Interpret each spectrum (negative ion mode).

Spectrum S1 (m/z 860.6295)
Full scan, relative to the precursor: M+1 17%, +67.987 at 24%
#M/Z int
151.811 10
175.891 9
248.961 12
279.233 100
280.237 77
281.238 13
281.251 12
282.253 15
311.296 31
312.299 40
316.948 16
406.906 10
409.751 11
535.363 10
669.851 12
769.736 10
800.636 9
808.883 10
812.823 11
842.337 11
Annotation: Ion formula C47H89NO10P-; adduct and structure open. The selected precursor is its M+2 isotope peak. Eluted at 784 s. Collision energy 30.

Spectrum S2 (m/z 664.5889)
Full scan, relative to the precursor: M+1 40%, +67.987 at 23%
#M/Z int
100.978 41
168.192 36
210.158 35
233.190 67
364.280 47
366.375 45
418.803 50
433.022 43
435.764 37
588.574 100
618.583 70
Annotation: Tentative composition C41H78NO5-. Eluted at 785 s. Collision energy 30.

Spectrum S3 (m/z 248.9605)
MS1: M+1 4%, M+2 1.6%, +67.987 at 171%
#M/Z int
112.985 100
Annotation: Likely inorganic or metal-containing ion. Eluted at 783 s. Collision energy 30.

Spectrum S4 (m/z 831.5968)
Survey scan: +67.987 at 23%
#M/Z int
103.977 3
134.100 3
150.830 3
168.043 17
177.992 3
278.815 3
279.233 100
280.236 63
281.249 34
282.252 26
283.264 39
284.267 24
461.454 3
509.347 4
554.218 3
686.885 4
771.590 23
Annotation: Probably PC 36:2, C44H84NO8P, as [M+HCOO]-. The selected precursor is its M+1 isotope peak. Eluted at 782 s. Collision energy 30.

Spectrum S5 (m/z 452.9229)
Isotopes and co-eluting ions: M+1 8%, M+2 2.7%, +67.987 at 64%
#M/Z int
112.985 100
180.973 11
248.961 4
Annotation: Likely salt cluster ion: C7H7O14Na6-. Eluted at 783 s. Collision energy 30.

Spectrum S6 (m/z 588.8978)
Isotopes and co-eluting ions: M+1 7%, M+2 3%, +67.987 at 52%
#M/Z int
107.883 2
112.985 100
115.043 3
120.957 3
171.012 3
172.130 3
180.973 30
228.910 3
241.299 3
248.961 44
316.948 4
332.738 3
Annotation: Likely inorganic or metal-containing ion. Eluted at 785 s. Collision energy 30.

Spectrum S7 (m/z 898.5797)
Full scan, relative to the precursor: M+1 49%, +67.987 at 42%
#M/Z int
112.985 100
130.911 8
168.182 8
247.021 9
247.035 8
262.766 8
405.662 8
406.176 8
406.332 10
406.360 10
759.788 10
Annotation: Tentative composition C46H86NNaO12P-. Another ion of the same compound would help confirm this. Eluted at 783 s. Collision energy 30.
Peak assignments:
  112.985: C2H2NaO4-
  247.035: C7H13NaO6P-

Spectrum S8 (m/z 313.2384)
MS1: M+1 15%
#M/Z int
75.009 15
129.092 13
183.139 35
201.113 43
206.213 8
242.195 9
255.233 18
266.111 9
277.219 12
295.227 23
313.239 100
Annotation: Probably FA 18:1;O2, C18H34O4, as [M-H]-. Eluted at 785 s. Collision energy 30.
Peak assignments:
  75.009: C2H3O3-
  129.092: C7H13O2-
  183.139: C11H19O2-
  201.113: C10H17O4-
  255.233: C16H31O2- loss of C2H2O2
  277.219: C18H29O2- loss of 2 H2O
  295.227: C18H31O3- loss of H2O
  313.239: precursor

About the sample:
Organism: Helicoverpa armigera
MS platform: Thermo Fusion Tribrid Orbitrap
Run details: treatment: artificial diet (control); material: whole larvae; time: late response (48 h); medium: artificial diet; method: negative mode; chromatography: Reversed phase; ACQUITY UPLC HSS T3 (100 x 2.1mm,1.8um)
Project: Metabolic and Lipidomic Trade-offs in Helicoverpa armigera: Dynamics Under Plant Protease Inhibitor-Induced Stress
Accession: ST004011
